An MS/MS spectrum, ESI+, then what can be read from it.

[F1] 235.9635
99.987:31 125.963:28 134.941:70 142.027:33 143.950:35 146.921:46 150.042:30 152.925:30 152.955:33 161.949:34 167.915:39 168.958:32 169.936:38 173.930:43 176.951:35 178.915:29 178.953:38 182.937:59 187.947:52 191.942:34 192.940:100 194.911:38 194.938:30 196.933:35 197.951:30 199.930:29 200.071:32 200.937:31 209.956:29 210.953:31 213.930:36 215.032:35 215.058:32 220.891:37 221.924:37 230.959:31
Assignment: Reads as inorganic or metal-containing ion. Estimated probability 0.65. It comes off at 805 s.

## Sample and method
Organism: Homo sapiens
Acquired on: maXis
Preparation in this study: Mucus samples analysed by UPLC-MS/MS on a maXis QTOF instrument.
Material: sinus mucus
Project: CF sinusitis samples
